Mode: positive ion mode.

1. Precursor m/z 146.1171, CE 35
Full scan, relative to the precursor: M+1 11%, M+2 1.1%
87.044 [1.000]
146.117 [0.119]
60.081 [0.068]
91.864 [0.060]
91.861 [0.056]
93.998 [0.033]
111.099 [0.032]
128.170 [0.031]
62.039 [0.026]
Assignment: Tentatively Acetylcholine, CC(=O)OCC[N+](C)(C)C or a related isomer (C7H16NO2, [M]+). Confidence 0.61. Eluted at 831 s.
Chance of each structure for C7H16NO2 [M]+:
Acetylcholine, CC(=O)OCC[N+](C)(C)C: 40%
other: 60%
Assigned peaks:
60.081 = C3H10N+ (loss of C4H6O2)
87.044 = C4H7O2+ (loss of C3H9N)
146.117 = C7H16NO2+ (precursor)

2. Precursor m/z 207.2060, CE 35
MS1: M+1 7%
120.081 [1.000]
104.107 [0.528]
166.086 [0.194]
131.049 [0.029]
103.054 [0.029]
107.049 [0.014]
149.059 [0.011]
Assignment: Possibly a dimer of the ion at 104.107. Small ions: 104.107 C5H14NO+. No confident formula. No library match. Eluted at 286 s.

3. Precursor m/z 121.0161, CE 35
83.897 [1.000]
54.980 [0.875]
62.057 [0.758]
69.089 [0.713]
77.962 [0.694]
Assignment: Likely inorganic or metal-containing ion. Confidence 0.65. Eluted at 309 s.

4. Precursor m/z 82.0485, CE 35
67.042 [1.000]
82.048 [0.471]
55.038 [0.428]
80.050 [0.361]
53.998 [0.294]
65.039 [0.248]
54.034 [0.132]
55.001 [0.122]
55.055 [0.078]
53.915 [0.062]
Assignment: Precursor loses HCN to 55.038. No confident formula. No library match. The spectrum may be mixed. Eluted at 291 s.

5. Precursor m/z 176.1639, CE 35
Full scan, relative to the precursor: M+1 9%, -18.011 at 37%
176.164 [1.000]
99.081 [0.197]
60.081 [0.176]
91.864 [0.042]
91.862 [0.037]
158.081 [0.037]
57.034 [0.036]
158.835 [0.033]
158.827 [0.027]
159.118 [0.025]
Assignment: Tentative composition C9H22NO2+. Confidence 0.85. Eluted at 308 s.
Assigned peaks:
57.034 = C3H5O+
60.081 = C3H10N+
99.081 = C6H11O+ (loss of C3H11NO)
176.164 = C9H22NO2+ (precursor)

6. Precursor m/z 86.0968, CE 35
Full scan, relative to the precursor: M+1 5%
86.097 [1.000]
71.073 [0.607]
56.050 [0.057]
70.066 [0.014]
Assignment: Tentative composition C5H12N+. Confidence 0.84. Eluted at 873 s.
Chance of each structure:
n,n,n-trimethylethenaminium, C=C[N+](C)(C)C as [M]+: 17%
diethyl(methanidylidene)azanium, [CH-]=[N+](CC)CC as [M+H]+: 7%
N-ethenyl-N-methylethanamine, C=CN(C)CC as [M+H]+: 3%
other: 73%
Assigned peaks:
56.050 = C3H6N+ (loss of C2H6)
86.097 = C5H12N+ (precursor)

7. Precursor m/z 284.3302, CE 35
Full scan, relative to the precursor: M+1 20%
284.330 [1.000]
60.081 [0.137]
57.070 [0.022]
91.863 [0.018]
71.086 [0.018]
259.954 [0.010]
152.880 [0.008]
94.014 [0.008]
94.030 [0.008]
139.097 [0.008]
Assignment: The ion is C19H42N+. A better scan would help confirm this. Confidence 0.97. Eluted at 874 s.
Assigned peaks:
57.070 = C4H9+
60.081 = C3H10N+
71.086 = C5H11+
284.330 = C19H42N+ (precursor)

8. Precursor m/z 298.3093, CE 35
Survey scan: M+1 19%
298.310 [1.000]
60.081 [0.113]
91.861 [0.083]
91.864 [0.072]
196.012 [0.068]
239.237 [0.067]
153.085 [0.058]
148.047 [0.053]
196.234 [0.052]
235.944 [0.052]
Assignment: Tentative composition C19H40NO+. Eluted at 830 s.

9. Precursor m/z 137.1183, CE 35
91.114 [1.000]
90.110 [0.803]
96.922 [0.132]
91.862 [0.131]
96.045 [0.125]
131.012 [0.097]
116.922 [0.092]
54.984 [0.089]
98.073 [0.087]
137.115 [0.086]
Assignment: Precursor loses CH2O2 to 91.114. No confident formula. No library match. Eluted at 301 s.

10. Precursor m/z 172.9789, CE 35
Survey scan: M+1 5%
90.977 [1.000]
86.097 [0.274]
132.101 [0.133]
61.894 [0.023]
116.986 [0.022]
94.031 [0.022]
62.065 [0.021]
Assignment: Likely salt cluster ion: C3H4O4Na3+. Confidence 0.95. Eluted at 322 s.

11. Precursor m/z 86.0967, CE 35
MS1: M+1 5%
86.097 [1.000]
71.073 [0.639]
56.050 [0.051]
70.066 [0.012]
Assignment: Tentative composition C5H12N+. Confidence 0.84. Eluted at 840 s.
Chance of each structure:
n,n,n-trimethylethenaminium, C=C[N+](C)(C)C as [M]+: 17%
diethyl(methanidylidene)azanium, [CH-]=[N+](CC)CC as [M+H]+: 7%
N-ethenyl-N-methylethanamine, C=CN(C)CC as [M+H]+: 3%
other: 73%
Assigned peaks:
56.050 = C3H6N+ (loss of C2H6)
86.097 = C5H12N+ (precursor)

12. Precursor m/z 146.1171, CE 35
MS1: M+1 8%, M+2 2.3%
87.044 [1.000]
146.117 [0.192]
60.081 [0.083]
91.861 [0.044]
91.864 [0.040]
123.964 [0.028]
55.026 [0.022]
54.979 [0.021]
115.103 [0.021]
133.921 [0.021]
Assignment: The ion is C7H16NO2+. A better scan would help confirm this. Confidence 0.95. Eluted at 870 s.
Assigned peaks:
60.081 = C3H10N+ (loss of C4H6O2)
87.044 = C4H7O2+ (loss of C3H9N)
146.117 = C7H16NO2+ (precursor)

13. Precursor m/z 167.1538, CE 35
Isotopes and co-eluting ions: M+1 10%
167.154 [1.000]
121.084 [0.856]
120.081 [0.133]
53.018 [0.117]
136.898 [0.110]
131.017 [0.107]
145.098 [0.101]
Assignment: Tentative composition C10H19N2+. Some main peaks are unassigned, so the spectrum may be mixed. Eluted at 301 s.

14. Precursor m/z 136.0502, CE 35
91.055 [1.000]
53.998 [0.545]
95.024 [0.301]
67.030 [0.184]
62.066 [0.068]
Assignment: The ion is C6H6N3O+. Confidence 0.97. The spectrum may be mixed. Eluted at 287 s.
Assigned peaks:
53.998 = C2NO+ (loss of C4H6N2)
67.030 = C3H3N2+ (loss of C3H3NO)
95.024 = C4H3N2O+ (loss of C2H3N)

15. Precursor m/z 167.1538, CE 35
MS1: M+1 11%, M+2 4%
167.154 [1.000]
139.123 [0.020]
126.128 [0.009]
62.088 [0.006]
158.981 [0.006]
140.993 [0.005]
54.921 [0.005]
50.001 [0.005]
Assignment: Tentative composition C10H19N2+. Confidence 0.67. Eluted at 761 s.
Assigned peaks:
126.128 = C8H16N+ (loss of C2H3N)
139.123 = C8H15N2+ (loss of C2H4)
167.154 = C10H19N2+ (precursor)

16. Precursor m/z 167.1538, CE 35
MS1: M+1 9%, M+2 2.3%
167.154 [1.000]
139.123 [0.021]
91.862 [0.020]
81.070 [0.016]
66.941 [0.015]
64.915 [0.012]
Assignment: Tentative composition C10H19N2+. Eluted at 876 s.

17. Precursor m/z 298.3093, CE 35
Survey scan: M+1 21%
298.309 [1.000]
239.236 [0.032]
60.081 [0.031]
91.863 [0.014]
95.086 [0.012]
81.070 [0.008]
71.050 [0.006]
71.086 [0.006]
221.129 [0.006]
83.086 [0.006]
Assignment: Ion C19H40NO+, likely [M]+ of C19H40NO; structure open. Confidence 0.70. Eluted at 858 s.
Chance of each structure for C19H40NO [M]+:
trimethyl(5-oxohexadecyl)azanium, CCCCCCCCCCCC(=O)CCCC[N+](C)(C)C: 13%
CCCCCCCCCCCCC(=O)CCC[N+](C)(C)C (in silico): 6%
other: 81%
Assigned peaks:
60.081 = C3H10N+
71.050 = C4H7O+
71.086 = C5H11+
81.070 = C6H9+
83.086 = C6H11+
95.086 = C7H11+
239.236 = C16H31O+ (loss of C3H9N)
298.309 = C19H40NO+ (precursor)

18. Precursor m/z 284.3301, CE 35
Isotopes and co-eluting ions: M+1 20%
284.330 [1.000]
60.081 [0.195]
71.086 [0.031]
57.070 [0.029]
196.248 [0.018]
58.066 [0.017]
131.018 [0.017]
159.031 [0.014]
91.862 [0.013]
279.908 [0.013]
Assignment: The ion is C19H42N+. Likely class: Organonitrogen compounds. A better scan would help confirm this. Confidence 0.98. Eluted at 777 s.
Assigned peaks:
57.070 = C4H9+
58.066 = C3H8N+
60.081 = C3H10N+
71.086 = C5H11+
284.330 = C19H42N+ (precursor)

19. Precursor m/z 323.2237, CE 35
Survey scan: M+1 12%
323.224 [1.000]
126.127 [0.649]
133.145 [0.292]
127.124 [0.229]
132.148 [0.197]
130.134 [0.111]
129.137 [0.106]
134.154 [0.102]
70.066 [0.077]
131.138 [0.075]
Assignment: Small ions: 133.145 C5H17N4+, 126.127 C8H16N+. No confident formula. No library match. Eluted at 284 s.

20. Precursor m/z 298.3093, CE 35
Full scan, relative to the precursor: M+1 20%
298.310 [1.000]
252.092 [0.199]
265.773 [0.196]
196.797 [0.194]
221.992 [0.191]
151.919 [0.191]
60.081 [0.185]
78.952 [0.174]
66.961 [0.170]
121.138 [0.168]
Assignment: Tentative composition C19H40NO+. Some main peaks are unassigned, so the spectrum may be mixed. Eluted at 773 s.

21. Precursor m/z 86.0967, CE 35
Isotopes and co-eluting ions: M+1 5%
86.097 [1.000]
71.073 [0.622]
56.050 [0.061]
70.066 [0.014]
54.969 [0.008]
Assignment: Tentative composition C5H12N+. Confidence 0.84. Eluted at 769 s.
Chance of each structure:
n,n,n-trimethylethenaminium, C=C[N+](C)(C)C as [M]+: 17%
diethyl(methanidylidene)azanium, [CH-]=[N+](CC)CC as [M+H]+: 7%
N-ethenyl-N-methylethanamine, C=CN(C)CC as [M+H]+: 3%
other: 73%
Assigned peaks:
56.050 = C3H6N+ (loss of C2H6)
86.097 = C5H12N+ (precursor)

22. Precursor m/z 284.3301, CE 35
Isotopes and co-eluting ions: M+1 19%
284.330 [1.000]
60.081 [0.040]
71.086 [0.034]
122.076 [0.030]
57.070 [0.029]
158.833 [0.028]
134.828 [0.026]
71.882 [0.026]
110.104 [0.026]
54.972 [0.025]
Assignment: The ion is C19H42N+. Eluted at 717 s.

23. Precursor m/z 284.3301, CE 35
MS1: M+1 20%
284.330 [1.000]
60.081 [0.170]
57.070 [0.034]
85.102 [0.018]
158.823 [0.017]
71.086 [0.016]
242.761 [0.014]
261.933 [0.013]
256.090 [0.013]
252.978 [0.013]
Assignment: The ion is C19H42N+. Likely class: Organonitrogen compounds. A better scan would help confirm this. Confidence 0.93. Eluted at 755 s.
Assigned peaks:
57.070 = C4H9+
60.081 = C3H10N+
71.086 = C5H11+
85.102 = C6H13+
284.330 = C19H42N+ (precursor)

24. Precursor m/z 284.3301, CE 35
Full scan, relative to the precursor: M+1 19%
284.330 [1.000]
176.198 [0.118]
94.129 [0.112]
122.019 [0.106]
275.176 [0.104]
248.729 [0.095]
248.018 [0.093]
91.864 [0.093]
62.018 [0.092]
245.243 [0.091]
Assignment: Tentative composition C19H42N+. A better scan would help confirm this. Eluted at 465 s.

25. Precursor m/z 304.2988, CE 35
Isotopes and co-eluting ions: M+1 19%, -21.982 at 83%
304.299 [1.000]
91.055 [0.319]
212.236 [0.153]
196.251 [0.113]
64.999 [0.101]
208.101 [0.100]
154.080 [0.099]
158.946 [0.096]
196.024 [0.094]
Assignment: The ion is C21H38N+. Eluted at 831 s.

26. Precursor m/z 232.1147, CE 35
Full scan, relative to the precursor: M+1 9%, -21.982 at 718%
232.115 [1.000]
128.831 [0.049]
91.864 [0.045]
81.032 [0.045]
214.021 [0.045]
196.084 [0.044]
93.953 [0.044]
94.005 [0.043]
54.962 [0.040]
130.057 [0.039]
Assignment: The ion is C8H19NNaO5+. This ion alone may not settle the call. Eluted at 304 s.

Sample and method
Mass spectrometer: Thermo Q Exactive Orbitrap
Run details: method: HILIC, positive ion mode; run type: pooled QC; sample source: Tectum; material: Eye tissue; chromatography: HILIC; Thermo Accucore Amide HILIC (150 x 2.1mm, 2.6um)
Title: Metabolomic analysis of Axon Regeneration in Xenopus laevis Tectum
Accession: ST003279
